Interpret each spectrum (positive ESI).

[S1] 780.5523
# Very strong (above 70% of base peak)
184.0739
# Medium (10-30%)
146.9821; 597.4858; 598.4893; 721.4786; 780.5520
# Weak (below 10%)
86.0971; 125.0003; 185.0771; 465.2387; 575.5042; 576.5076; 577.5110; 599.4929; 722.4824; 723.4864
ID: Tentative composition C42H80NNaO8P+. Class: Glycerophospholipids. Estimated probability 0.62. Eluted at 10.1 min.
Assigned peaks: 780.5520 = C42H80NNaO8P+ (precursor) | 721.4786 = C39H71NaO8P+ (loss of C3H9N) | 146.9821 = C2H5NaO4P+

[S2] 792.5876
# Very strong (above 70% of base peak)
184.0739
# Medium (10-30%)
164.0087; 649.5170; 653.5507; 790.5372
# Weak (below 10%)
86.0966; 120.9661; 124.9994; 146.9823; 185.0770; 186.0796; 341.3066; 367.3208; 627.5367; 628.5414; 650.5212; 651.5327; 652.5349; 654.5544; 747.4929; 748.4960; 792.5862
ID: Ion C46H83NO7P+, likely [M+H]+ of C46H82NO7P; structure open. Class: Glycerophospholipids. Estimated probability 0.75. Eluted at 10.3 min.

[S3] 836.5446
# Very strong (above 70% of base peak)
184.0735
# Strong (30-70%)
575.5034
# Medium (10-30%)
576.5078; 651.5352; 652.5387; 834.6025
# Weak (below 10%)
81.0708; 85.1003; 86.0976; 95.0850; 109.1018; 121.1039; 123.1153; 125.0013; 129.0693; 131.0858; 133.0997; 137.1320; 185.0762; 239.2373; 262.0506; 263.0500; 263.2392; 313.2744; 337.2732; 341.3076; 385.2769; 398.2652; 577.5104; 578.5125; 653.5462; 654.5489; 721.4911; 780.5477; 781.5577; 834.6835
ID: Likely the lipid PS 40:6 (C46H78NO10P, [M+H]+). Estimated probability 0.89. Eluted at 10.3 min.
Assigned peaks: 575.5034 = C37H67O4+

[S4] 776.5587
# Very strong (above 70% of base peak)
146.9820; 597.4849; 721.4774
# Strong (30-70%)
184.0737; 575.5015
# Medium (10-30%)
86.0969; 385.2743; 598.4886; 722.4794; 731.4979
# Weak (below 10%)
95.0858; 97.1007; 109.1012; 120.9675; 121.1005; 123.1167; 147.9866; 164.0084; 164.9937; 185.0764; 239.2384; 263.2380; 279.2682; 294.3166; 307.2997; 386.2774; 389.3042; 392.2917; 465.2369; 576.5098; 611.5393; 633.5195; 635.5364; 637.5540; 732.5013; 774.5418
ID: Tentative composition C45H79NO7P+. Eluted at 10.5 min.
Assigned peaks: 731.4979 = C43H72O7P+ (loss of C2H7N) | 576.5098 = C33H71NO4P+ | 575.5015 = C37H67O4+ | 392.2917 = C20H43NO4P+ | 389.3042 = C25H41O3+ | 385.2743 = C25H37O3+ | 86.0969 = C5H12N+

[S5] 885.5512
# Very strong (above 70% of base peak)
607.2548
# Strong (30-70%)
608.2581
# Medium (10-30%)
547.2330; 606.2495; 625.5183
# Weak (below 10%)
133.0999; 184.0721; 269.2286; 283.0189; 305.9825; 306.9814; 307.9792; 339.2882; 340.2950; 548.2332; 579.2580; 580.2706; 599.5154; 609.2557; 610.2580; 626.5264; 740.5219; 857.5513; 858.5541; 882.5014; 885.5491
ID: Ion C55H73N4O6+, likely [M+H]+ of C55H72N4O6; structure open. Class: Tetrapyrroles and derivatives. Estimated probability 0.87. Eluted at 10.5 min.
Ranked candidates for C55H72N4O6 [M+H]+: C=CC1=C(C)C2=NC1=CC1=NC(=C(CC)C1=CO)C=c1[nH]c3c(c1C)C(=O)C(C(=O)OC)C=3C1=NC(=C2)C(C)C1CCC(=O)OCC=C(C)CCCC(C)CCCC(C)CCCC(C)C 0.30 | C=CC1=C(C)C2=NC1=CC1=NC(=CC3=NC4=C(C5=NC(=C2)C(C)C5CCC(=O)OCC=C(C)CCCC(C)CCCC(C)CCCC(C)C)C(O)(C(=O)OC)C(=O)C4=C3C)C(CC)=C1C 0.07 | C=CC1=C2C=C3N=C(C=c4[nH]c5c(c4C)C(=O)C(C(=O)OC)C=5C4=NC(=CC(=N2)C1=CO)C(C)C4CCC(=O)OCC=C(C)CCCC(C)CCCC(C)CCCC(C)C)C(CC)=C3C 0.04 | none of these 0.59
Assigned peaks: 885.5491 = C55H73N4O6+ (precursor) | 607.2548 = C35H35N4O6+ | 606.2495 = C35H34N4O6+• | 579.2580 = C34H35N4O5+ | 547.2330 = C33H31N4O4+

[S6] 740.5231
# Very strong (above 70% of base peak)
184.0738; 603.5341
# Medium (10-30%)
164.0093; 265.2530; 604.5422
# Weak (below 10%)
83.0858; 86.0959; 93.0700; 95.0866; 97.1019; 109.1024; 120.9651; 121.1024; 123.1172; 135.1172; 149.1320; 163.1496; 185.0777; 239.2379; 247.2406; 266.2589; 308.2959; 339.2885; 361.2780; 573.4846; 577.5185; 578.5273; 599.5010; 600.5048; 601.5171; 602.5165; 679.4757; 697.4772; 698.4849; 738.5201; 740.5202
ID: Tentative composition C41H75NO8P+. Class: Glycerophospholipids. A better scan would help confirm this. Estimated probability 0.86. Eluted at 10.5 min.
Assigned peaks: 740.5202 = C41H75NO8P+ (precursor) | 697.4772 = C39H70O8P+ (loss of C2H5N) | 603.5341 = C39H71O4+ (loss of C2H4NO4P) | 601.5171 = C39H69O4+ (loss of C2H6NO4P) | 599.5010 = C39H67O4+ (loss of C2H8NO4P) | 577.5185 = C37H69O4+ (loss of C4H6NO4P) | 339.2885 = C21H39O3+ | 265.2530 = C18H33O+

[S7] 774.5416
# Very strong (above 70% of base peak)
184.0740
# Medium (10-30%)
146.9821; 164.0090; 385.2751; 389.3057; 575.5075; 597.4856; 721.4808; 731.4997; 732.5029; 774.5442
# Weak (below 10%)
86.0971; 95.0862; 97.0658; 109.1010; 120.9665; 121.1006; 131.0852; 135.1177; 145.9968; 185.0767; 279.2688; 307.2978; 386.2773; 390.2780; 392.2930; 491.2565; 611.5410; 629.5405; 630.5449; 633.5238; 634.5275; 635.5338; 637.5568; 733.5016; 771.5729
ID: Tentative composition C43H78NNaO7P+. Class: Glycerophospholipids. Another ion of the same compound would help confirm this. Estimated probability 0.83. Eluted at 10.5 min.
Assigned peaks: 774.5442 = C43H78NNaO7P+ (precursor) | 732.5029 = C41H74NaO7P+• | 731.4997 = C41H73NaO7P+ (loss of C2H5N) | 575.5075 = C40H65NO+• | 389.3057 = C25H41O3+ | 385.2751 = C25H37O3+ | 307.2978 = C19H40NaO+ | 279.2688 = C19H35O+ | 164.0090 = C2H8NNaO4P+ | 146.9821 = C2H5NaO4P+ | 95.0862 = C7H11+ | 86.0971 = C5H12N+

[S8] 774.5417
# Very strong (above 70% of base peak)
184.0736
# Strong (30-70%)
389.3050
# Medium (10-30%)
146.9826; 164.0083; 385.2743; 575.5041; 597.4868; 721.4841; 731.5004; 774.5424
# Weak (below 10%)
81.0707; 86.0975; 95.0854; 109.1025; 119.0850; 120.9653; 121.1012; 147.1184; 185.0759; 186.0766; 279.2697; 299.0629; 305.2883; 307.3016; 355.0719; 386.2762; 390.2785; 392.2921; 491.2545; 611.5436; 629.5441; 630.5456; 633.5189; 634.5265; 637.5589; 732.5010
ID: Tentative composition C43H78NNaO7P+. Class: Glycerophospholipids. Another ion of the same compound would help confirm this. Estimated probability 0.79. Eluted at 10.5 min.
Assigned peaks: 774.5424 = C43H78NNaO7P+ (precursor) | 731.5004 = C41H73NaO7P+ (loss of C2H5N) | 633.5189 = C41H70NaO3+ (loss of C2H8NO4P) | 491.2545 = C25H41NaO6P+ | 385.2743 = C25H37O3+ | 164.0083 = C2H8NNaO4P+ | 146.9826 = C2H5NaO4P+ | 95.0854 = C7H11+

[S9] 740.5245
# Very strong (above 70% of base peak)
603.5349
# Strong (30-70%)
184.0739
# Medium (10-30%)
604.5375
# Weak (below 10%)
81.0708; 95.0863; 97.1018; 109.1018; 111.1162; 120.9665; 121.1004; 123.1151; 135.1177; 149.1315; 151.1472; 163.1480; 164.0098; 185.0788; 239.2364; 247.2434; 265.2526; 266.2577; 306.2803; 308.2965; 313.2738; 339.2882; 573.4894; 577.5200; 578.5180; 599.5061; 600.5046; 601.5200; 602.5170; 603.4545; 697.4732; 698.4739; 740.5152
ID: Tentative composition C41H75NO8P+. Class: Glycerophospholipids. A better scan would help confirm this. Estimated probability 0.89. Eluted at 10.6 min.
Assigned peaks: 740.5152 = C41H75NO8P+ (precursor) | 603.5349 = C39H71O4+ (loss of C2H4NO4P) | 599.5061 = C39H67O4+ (loss of C2H8NO4P) | 573.4894 = C37H65O4+ (loss of C4H10NO4P) | 308.2965 = C20H38NO+ | 265.2526 = C18H33O+ | 164.0098 = C4H7NO4P+

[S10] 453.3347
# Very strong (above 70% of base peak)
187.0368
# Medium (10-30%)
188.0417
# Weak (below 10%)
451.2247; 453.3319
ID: Tentative composition C28H46NaO3+. Another ion of the same compound would help confirm this. Estimated probability 0.68. Eluted at 10.7 min.
Assigned peaks: 453.3319 = C28H46NaO3+ (precursor) | 187.0368 = C9H8NaO3+

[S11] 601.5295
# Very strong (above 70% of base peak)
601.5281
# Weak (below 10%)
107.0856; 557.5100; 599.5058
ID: Likely inorganic or metal-containing ion. A better scan would help confirm this. Estimated probability 0.77. Eluted at 10.7 min.

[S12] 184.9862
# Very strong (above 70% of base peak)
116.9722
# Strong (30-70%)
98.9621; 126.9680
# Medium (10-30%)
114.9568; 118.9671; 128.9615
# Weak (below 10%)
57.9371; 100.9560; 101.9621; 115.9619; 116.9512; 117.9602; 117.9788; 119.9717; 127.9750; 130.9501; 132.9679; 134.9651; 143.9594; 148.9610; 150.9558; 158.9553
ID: Likely inorganic or metal-containing ion. Estimated probability 0.80. Eluted at 11.5 min.

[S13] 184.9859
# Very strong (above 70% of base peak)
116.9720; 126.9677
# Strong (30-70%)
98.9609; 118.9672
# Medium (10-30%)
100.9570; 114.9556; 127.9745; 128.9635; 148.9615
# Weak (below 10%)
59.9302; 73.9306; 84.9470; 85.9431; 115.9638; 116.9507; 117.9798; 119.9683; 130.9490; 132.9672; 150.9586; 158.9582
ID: Likely inorganic or metal-containing ion. Estimated probability 0.80. Eluted at 11.6 min.

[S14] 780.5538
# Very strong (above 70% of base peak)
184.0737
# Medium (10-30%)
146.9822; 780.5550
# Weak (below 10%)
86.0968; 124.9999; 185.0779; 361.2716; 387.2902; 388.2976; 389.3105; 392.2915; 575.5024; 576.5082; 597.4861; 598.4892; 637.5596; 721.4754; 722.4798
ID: Tentative composition C42H80NNaO8P+. Class: Glycerophospholipids. Estimated probability 0.62. Eluted at 11.6 min.
Assigned peaks: 721.4754 = C39H71NaO8P+ (loss of C3H9N) | 387.2902 = C25H39O3+ | 146.9822 = C2H5NaO4P+

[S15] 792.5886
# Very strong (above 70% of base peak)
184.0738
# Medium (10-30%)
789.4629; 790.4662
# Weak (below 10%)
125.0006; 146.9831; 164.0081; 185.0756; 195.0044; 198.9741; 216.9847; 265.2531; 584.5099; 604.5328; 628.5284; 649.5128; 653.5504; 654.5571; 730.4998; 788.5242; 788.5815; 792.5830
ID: Ion C46H83NO7P+, likely [M+H]+ of C46H82NO7P; structure open. Class: Glycerophospholipids. Estimated probability 0.77. Eluted at 11.6 min.
Assigned peaks: 792.5830 = C46H83NO7P+ (precursor) | 654.5571 = C39H77NO4P+ (loss of C7H6O3) | 604.5328 = C38H70NO4+ (loss of C8H13O3P) | 195.0044 = C5H8O6P+

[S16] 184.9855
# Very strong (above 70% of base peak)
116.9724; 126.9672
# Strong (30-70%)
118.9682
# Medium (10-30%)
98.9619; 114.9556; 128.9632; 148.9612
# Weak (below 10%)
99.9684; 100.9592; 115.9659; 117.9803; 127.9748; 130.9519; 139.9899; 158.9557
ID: Likely inorganic or metal-containing ion. Estimated probability 0.80. Eluted at 11.7 min.

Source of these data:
MS platform: maXis
This injection: blank or medium control
Method: C18 RP-UPLC, Bruker maXis Impact QTOF
Material: food
Extract: ethanol
Dataset: ONR - Human Diet - QTOF
Keywords: food
Repository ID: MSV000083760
